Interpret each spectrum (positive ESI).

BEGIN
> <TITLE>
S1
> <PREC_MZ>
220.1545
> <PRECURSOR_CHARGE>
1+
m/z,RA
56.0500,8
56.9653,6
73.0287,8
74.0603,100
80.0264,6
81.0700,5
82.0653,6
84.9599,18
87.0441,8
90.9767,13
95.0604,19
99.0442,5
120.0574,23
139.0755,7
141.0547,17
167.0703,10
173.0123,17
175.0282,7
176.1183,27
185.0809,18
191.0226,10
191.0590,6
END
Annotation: Composition C10H22NO4+; not identified further. This scan alone may not settle the call. Observed at 0.5 min.

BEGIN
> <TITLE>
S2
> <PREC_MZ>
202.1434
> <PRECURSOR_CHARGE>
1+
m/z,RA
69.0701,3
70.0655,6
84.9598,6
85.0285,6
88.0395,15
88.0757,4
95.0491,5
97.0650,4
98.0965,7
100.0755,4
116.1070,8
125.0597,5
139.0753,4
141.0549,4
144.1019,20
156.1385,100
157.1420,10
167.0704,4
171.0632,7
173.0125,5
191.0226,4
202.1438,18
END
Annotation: Likely formula C10H19NO3 ([M+H]+, ion C10H20NO3+). Class: Carboxylic acids and derivatives. This scan alone may not settle the call. Observed at 0.5 min.
Assigned peaks: 202.1438 C10H20NO3+ (precursor); 156.1385 C9H18NO+ loss of CH2O2; 144.1019 C7H14NO2+ loss of C3H6O; 139.0753 C8H11O2+ loss of C2H9NO; 125.0597 C7H9O2+ loss of C3H11NO; 116.1070 C6H14NO+ loss of C4H6O2; 98.0965 C6H12N+; 97.0650 C6H9O+; 95.0491 C6H7O+; 88.0757 C4H10NO+; 88.0395 C3H6NO2+; 85.0285 C4H5O2+; 70.0655 C4H8N+
Chance of each structure for C10H19NO3 [M+H]+: CCC(C)C(NCCC(C)=O)C(=O)O (in silico) (12%); CC(=O)CCNC(CC(C)C)C(=O)O (in silico) (8%); N-(5-Methyl-3-oxohexyl)alanine, CC(C)CC(=O)CCNC(C)C(=O)O (3%); not listed (77%)

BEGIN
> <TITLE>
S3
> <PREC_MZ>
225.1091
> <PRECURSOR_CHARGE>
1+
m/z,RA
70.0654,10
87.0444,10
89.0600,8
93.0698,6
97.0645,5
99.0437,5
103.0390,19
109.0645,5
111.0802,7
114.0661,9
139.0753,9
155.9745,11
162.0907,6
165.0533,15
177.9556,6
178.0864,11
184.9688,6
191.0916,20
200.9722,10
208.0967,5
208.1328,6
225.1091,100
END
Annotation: Low-mass fragments fit 103.0390 C4H7O3+, 89.0600 C4H9O2+, 87.0444 C4H7O2+. Often a marker: 89.0600 (polyethylene glycol unit); isomers are possible. Observed at 0.5 min.

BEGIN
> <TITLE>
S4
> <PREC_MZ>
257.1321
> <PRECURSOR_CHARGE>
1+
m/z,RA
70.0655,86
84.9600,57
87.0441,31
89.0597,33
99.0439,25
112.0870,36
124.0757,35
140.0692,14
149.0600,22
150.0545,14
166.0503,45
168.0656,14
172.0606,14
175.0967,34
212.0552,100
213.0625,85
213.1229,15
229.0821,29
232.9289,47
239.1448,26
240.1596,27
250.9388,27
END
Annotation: Low-mass fragments fit 89.0597 C4H9O2+, 87.0441 C4H7O2+, 70.0655 C4H8N+. Often a marker: 89.0597 (polyethylene glycol unit), 70.0655 (proline immonium); isomers are possible. Observed at 0.6 min.

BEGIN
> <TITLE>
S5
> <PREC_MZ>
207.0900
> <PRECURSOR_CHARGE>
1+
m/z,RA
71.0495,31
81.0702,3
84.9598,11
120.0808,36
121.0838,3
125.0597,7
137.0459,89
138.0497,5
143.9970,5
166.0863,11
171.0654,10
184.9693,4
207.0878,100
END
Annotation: Likely formula C9H10N4O2 ([M+H]+, ion C9H11N4O2+). Observed at 0.6 min.
Assigned peaks: 207.0878 C9H11N4O2+ (precursor); 137.0459 C5H5N4O+ loss of C4H6O; 125.0597 C7H9O2+ loss of C2H2N4; 120.0808 C8H10N+ loss of CHN3O2; 71.0495 C4H7O+

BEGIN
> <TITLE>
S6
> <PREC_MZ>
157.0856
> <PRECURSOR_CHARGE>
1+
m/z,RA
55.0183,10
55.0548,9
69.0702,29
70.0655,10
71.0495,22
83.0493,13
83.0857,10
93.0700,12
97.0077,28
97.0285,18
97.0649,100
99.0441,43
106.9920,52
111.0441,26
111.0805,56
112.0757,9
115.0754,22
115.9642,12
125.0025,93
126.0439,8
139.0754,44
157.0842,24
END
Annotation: Mass differences fit H2O to 139.0754, CH2O2 to 111.0805, C2H6O to 111.0441, C2H4O2 to 97.0649. Low-mass fragments fit 93.0700 C7H9+, 83.0857 C6H11+, 71.0495 C4H7O+, 69.0702 C5H9+, 55.0548 C4H7+, 55.0183 C3H3O+. Observed at 0.6 min.

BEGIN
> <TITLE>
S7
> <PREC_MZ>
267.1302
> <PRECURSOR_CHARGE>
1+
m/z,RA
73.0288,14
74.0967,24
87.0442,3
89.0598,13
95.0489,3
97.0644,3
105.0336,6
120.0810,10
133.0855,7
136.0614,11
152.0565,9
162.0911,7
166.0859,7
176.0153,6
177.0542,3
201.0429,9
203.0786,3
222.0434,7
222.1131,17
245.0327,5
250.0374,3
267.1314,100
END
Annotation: Low-mass fragments fit 89.0598 C4H9O2+, 87.0442 C4H7O2+, 74.0967 C4H12N+, 73.0288 C3H5O2+. Often a marker: 89.0598 (polyethylene glycol unit); isomers are possible. Observed at 0.6 min.

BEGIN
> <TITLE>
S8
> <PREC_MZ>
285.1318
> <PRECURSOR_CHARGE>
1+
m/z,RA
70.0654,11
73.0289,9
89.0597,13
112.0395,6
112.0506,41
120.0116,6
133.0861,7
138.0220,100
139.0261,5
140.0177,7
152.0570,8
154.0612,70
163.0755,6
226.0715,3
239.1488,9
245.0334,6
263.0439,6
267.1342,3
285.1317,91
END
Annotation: Low-mass fragments fit 112.0395 C5H6NO2+, 89.0597 C4H9O2+, 73.0289 C3H5O2+, 70.0654 C4H8N+. Observed at 0.6 min.

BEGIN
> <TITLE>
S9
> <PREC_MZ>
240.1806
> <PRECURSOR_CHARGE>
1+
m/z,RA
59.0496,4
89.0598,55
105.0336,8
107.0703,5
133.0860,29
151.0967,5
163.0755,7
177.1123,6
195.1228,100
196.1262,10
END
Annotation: Likely 3,6,9,12-Tetraoxatetradecan-1-ol, CCOCCOCCOCCOCCO (C10H22O5, [M+NH4]+). Class: Organooxygen compounds. Observed at 0.6 min.
Assigned peaks: 195.1228 C8H19O5+ loss of C2H7N; 177.1123 C8H17O4+ loss of C2H9NO; 151.0967 C6H15O4+ loss of C4H11NO; 107.0703 C4H11O3+; 89.0598 C4H9O2+; 59.0496 C3H7O+
Chance of each structure for C10H22O5 [M+NH4]+: 3,6,9,12-Tetraoxatetradecan-1-ol, CCOCCOCCOCCOCCO (73%); not listed (27%)

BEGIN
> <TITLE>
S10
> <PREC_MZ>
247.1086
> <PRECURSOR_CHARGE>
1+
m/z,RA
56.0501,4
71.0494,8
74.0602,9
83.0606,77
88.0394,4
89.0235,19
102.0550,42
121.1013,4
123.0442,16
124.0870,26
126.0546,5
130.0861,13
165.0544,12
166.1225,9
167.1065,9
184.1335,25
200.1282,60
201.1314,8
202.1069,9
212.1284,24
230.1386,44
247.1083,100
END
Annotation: Likely formula C13H14N2O3 ([M+H]+, ion C13H15N2O3+). Observed at 0.6 min.

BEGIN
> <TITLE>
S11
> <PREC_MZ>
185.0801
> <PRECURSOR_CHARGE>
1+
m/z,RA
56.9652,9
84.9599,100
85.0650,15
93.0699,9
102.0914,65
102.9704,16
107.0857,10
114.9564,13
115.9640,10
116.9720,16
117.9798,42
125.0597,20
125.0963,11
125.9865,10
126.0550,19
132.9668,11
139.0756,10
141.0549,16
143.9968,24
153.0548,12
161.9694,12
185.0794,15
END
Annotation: Composition C9H13O4+; not identified further. This scan alone may not settle the call. Some main peaks are unassigned, so the spectrum may be mixed. Observed at 0.6 min.

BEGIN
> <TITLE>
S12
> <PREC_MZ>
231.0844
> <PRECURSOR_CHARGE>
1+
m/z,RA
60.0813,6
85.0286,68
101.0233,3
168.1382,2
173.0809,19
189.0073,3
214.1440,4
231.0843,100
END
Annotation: Likely formula C8H16O6 ([M+Na]+, ion C8H16NaO6+). This scan alone may not settle the call. Observed at 0.6 min.
Assigned peaks: 231.0843 C8H16NaO6+ (precursor); 173.0809 C8H13O4+ loss of H3NaO2; 101.0233 C4H5O3+; 85.0286 C4H5O2+

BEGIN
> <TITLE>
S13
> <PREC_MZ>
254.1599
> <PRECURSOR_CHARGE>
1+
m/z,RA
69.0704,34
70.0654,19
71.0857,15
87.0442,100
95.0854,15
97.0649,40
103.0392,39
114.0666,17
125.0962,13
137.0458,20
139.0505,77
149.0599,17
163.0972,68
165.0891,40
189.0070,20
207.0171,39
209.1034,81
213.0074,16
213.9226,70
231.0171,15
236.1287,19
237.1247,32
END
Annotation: Likely formula C10H20O6 ([M+NH4]+, ion C10H24NO6+). This scan alone may not settle the call. Observed at 0.6 min.
Assigned peaks: 209.1034 C8H17O6+ loss of C2H7N; 163.0972 C7H15O4+ loss of C3H9NO2; 125.0962 C8H13O+; 103.0392 C4H7O3+; 97.0649 C6H9O+; 95.0854 C7H11+; 87.0442 C4H7O2+; 71.0857 C5H11+; 69.0704 C5H9+

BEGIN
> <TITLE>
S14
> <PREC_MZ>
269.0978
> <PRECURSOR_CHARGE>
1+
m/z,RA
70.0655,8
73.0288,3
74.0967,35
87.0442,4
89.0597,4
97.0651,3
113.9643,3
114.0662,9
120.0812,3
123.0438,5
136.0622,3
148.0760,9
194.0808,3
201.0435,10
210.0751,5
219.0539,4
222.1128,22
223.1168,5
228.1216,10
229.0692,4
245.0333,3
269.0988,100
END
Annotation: Low-mass fragments fit 120.0812 C8H10N+, 89.0597 C4H9O2+, 87.0442 C4H7O2+, 73.0288 C3H5O2+. Observed at 0.6 min.

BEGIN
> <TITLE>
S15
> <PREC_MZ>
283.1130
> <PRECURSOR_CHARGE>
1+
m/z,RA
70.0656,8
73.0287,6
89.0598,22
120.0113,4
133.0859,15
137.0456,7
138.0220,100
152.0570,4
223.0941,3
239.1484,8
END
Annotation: Low-mass fragments fit 89.0598 C4H9O2+, 73.0287 C3H5O2+, 70.0656 C4H8N+. Often a marker: 89.0598 (polyethylene glycol unit); isomers are possible. Observed at 0.6 min.

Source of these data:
Organism: Homo sapiens
Instrument: Q Exactive
Material: oral cavity swab
Time: day 2
Extract: ethanol-water (9:1)
Method: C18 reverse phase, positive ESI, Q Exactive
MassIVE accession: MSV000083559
